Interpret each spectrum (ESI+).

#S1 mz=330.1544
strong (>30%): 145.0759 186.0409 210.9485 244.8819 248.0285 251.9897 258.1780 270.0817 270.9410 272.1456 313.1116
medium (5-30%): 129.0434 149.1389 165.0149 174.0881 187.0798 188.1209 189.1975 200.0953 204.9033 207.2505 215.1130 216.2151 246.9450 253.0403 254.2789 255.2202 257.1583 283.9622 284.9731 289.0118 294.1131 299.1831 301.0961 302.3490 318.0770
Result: By mass alone: 149.1389 C5H17N4O+, 145.0759 C9H9N2+. Retention time: 70 s.

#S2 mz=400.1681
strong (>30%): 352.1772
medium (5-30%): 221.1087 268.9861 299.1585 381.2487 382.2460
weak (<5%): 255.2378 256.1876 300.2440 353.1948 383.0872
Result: [M+H]+ of C21H25N3O3S: Quetiapine Sulfoxide, [O-][S+]1c2ccccc2N=C(N2CCN(CCOCCO)CC2)c2ccccc21. Class: Benzothiazepines. This scan alone may not settle the call. (p = 0.92). Retention time: 181 s.
Peak assignments: 352.1772 C21H24N2O3+•
Structure candidates for C21H25N3O3S [M+H]+, most likely first: Quetiapine Sulfoxide, [O-][S+]1c2ccccc2N=C(N2CCN(CCOCCO)CC2)c2ccccc21, p=92%; other, p=8%

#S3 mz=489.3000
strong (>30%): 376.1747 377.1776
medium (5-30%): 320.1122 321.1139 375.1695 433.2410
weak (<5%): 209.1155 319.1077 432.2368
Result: No annotation. Retention time: 365 s.

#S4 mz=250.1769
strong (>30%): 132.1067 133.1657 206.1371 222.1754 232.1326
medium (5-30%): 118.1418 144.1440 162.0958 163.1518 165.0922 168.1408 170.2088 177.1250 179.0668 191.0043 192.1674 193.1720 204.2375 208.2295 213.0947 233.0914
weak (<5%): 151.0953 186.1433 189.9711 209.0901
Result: Best ion formula, uncertain: C13H25NNaO2+. This ion alone may not settle the call. Much of the strong signal is not assigned to this ion. Retention time: 620 s.

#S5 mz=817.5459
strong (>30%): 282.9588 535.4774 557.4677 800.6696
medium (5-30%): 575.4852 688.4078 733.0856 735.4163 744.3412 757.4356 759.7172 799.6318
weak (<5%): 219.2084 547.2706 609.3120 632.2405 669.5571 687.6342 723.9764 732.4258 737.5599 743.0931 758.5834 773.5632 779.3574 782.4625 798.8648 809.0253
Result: Best ion formula, uncertain: C48H73N4O7+. This ion alone may not settle the call. Much of the strong signal is not assigned to this ion. Retention time: 808 s.

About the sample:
Instrument: LTQ Velos ETD
Preparation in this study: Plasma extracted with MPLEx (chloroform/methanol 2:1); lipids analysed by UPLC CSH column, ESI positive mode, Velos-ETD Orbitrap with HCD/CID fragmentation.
Method: LC-MS/MS lipidomics, positive mode
Run type: pooled QC
Project: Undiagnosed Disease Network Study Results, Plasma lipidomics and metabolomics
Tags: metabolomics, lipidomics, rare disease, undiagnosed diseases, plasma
